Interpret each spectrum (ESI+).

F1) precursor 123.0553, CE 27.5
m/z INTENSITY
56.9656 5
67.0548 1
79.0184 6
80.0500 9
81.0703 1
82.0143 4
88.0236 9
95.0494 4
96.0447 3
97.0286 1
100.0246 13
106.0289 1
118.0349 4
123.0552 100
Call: The ion is C6H7N2O+.

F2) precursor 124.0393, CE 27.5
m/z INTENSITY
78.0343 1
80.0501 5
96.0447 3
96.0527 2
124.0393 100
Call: Tentatively nicotinic acid, O=C(O)c1cccnc1 (C6H5NO2, [M+H]+). Class: Pyridines and derivatives.
Fragment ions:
  124.0393 C6H6NO2+ (precursor)
  96.0447 C5H6NO+ (CO lost)
  80.0501 C5H6N+ (CO2 lost)
  78.0343 C5H4N+ (CH2O2 lost)
Chance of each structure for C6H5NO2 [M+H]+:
  nicotinic acid, O=C(O)c1cccnc1 0.60
  Isonicotinic acid, O=C(O)c1ccncc1 0.17
  other 0.23

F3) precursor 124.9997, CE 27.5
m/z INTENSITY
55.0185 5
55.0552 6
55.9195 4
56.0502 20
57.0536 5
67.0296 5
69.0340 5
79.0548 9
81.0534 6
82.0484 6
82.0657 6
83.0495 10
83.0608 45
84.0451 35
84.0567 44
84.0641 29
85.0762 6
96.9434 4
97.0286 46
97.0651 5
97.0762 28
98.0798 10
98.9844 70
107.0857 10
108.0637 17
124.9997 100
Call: Not annotated.

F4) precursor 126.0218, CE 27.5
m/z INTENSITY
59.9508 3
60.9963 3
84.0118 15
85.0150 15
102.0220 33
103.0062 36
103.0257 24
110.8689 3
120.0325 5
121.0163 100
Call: Probably not a sample metabolite as such: calcium adduct ion, CaC4H8NO+.

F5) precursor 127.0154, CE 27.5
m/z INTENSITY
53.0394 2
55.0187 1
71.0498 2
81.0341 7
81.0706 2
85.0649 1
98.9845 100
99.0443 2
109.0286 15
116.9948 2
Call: Likely Ethyl dihydrogen phosphate, CCOP(=O)(O)O (C2H7O4P, [M+H]+). Class: Organic phosphoric acids and derivatives.
Fragment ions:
  98.9845 H4O4P+ (C2H4 lost)
Chance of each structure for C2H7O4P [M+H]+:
  Ethyl dihydrogen phosphate, CCOP(=O)(O)O 0.71
  CCOO[PH](=O)O (in silico) 0.03
  other 0.26

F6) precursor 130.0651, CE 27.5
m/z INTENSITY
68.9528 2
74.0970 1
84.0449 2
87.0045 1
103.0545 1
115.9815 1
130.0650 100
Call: Best ion formula, uncertain: C9H8N+.

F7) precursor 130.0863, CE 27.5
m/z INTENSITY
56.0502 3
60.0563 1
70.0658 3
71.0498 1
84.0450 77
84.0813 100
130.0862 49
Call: Tentatively Pipecolic acid, O=C(O)C1CCCCN1 (C6H11NO2, [M+H]+). Class: Carboxylic acids and derivatives.
Fragment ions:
  130.0862 C6H12NO2+ (precursor)
  84.0813 C5H10N+ (CH2O2 lost)
  84.0450 C4H6NO+ (C2H6O lost)
Chance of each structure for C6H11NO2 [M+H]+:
  Pipecolic acid, O=C(O)C1CCCCN1 0.70
  other 0.30

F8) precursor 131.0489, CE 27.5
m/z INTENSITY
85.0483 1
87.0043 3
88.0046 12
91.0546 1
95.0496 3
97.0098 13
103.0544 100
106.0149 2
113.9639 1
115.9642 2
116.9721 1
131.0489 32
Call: Likely Cinnamic acid, O=C(O)C=Cc1ccccc1 (C9H8O2, [M+H-H2O]+).
Fragment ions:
  131.0489 C9H7O+ (precursor)
  103.0544 C8H7+ (CO lost)
Chance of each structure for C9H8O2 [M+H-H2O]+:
  Cinnamic acid, O=C(O)C=Cc1ccccc1 0.75
  other 0.25

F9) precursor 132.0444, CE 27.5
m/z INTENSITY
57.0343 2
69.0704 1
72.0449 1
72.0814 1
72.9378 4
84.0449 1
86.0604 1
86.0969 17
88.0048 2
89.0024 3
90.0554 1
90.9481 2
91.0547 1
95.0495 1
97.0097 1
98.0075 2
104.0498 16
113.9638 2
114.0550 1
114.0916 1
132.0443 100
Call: Best ion formula, uncertain: C8H6NO+. The call may need more than this one scan.

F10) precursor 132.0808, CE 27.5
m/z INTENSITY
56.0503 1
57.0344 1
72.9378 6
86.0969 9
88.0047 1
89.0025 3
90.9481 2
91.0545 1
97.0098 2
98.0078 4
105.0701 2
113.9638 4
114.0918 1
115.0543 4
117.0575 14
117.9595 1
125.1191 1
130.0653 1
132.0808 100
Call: The ion is C9H10N+.

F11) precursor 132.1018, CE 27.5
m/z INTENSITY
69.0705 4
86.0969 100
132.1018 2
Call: Tentatively Isoleucine, CCC(C)C(N)C(=O)O or a related isomer (C6H13NO2, [M+H]+). Class: Carboxylic acids and derivatives.
Fragment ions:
  132.1018 C6H14NO2+ (precursor)
  86.0969 C5H12N+ (CH2O2 lost)
Chance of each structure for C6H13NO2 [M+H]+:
  Isoleucine, CCC(C)C(N)C(=O)O 0.53
  Leucine, CC(C)CC(N)C(=O)O 0.09
  Norleucine, CCCCC(N)C(=O)O 0.03
  other 0.35

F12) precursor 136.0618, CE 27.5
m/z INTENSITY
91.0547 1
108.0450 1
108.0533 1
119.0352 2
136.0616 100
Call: The ion is C5H6N5+.

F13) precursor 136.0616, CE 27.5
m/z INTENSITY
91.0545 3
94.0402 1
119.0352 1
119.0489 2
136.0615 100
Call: The ion is C5H6N5+.

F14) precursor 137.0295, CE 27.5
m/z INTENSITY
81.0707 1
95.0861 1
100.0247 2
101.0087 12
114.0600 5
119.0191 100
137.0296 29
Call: Neutral losses: H2O to 119.0191, 2 H2O to 101.0087.

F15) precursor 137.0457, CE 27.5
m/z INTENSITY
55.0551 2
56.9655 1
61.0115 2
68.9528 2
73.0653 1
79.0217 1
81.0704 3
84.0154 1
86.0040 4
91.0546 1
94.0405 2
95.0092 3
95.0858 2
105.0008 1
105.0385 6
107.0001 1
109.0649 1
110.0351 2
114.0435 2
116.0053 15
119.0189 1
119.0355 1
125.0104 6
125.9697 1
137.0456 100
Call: Likely formula C5H4N4O ([M+H]+, ion C5H5N4O+).

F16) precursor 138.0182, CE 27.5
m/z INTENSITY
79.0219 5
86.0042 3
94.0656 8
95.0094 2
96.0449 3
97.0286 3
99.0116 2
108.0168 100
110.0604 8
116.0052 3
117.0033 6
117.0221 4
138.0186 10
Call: No annotation.

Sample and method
Study organism: Oryza sativa
Mass spectrometer: Q Exactive
Dataset: Reference metabolome of Oryza sativa, several tissues, redundant spectra removed
